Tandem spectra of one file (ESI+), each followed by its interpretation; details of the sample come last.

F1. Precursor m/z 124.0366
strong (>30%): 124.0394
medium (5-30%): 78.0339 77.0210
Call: Ion formula probably C4H7NNaO2+. A better scan would help confirm this. Retention time: 8.0 min.

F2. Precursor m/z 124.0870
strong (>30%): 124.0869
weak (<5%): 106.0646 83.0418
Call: Composition C6H10N3+; not identified further. A better scan would help confirm this. Retention time: 9.0 min.

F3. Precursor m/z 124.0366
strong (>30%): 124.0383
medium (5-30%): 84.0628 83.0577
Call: Ion formula probably C4H7NNaO2+. A better scan would help confirm this. Retention time: 7.9 min.

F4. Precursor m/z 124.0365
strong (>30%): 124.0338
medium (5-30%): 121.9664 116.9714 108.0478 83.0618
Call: Ion formula probably C4H7NNaO2+. A better scan would help confirm this. Retention time: 7.9 min.

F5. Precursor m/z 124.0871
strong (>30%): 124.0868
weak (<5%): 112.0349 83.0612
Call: Composition C6H10N3+; not identified further. A better scan would help confirm this. Retention time: 8.3 min.

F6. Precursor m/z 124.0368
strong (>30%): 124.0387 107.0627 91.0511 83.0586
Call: Ion formula probably C4H7NNaO2+. A better scan would help confirm this. Retention time: 7.9 min.

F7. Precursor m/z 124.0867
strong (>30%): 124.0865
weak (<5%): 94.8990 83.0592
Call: Composition C6H10N3+; not identified further. A better scan would help confirm this. Retention time: 8.8 min.
Fragment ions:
  83.0592 C4H7N2+ (loss of C2H3N)
  124.0865 C6H10N3+ (precursor)

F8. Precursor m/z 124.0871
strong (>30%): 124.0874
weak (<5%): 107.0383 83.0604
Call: Composition C6H10N3+; not identified further. A better scan would help confirm this. Retention time: 9.2 min.
Fragment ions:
  83.0604 C4H7N2+ (loss of C2H3N)
  124.0874 C6H10N3+ (precursor)

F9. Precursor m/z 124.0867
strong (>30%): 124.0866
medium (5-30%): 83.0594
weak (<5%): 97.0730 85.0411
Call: Composition C6H10N3+; not identified further. Retention time: 8.4 min.

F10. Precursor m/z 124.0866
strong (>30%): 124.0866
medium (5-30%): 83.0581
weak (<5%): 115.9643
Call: Composition C6H10N3+; not identified further. A better scan would help confirm this. Retention time: 8.4 min.

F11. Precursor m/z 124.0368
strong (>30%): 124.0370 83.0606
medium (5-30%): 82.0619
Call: Ion formula probably C4H7NNaO2+. A better scan would help confirm this. Retention time: 8.0 min.

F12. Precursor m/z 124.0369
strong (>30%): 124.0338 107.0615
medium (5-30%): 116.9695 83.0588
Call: Ion formula probably C4H7NNaO2+. A better scan would help confirm this. Retention time: 8.1 min.

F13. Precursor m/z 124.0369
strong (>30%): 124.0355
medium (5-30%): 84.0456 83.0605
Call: Ion formula probably C4H7NNaO2+. A better scan would help confirm this. Retention time: 7.9 min.

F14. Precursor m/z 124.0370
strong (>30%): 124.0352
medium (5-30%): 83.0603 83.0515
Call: Ion formula probably C4H7NNaO2+. A better scan would help confirm this. Retention time: 8.0 min.

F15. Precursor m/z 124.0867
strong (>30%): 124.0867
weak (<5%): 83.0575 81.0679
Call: Composition C6H10N3+; not identified further. A better scan would help confirm this. Retention time: 8.7 min.

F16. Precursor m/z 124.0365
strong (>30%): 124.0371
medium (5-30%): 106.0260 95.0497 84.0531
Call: Ion formula probably C4H7NNaO2+. A better scan would help confirm this. Retention time: 7.9 min.

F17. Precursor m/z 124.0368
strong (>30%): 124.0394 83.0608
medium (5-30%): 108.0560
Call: Ion formula probably C4H7NNaO2+. A better scan would help confirm this. Retention time: 8.0 min.

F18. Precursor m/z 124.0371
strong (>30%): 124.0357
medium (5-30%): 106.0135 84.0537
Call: Ion formula probably C4H7NNaO2+. A better scan would help confirm this. Retention time: 8.0 min.

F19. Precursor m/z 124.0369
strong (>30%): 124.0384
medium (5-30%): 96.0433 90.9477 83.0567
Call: Ion formula probably C4H7NNaO2+. A better scan would help confirm this. Retention time: 8.0 min.

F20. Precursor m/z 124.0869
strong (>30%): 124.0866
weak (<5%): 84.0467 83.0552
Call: Composition C6H10N3+; not identified further. A better scan would help confirm this. Retention time: 8.7 min.

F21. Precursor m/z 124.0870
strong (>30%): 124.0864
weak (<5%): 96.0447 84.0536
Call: Ion formula probably C6H10N3+. A better scan would help confirm this. Retention time: 8.6 min.

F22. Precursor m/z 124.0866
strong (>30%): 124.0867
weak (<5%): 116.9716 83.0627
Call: Composition C6H10N3+; not identified further. A better scan would help confirm this. Retention time: 8.3 min.
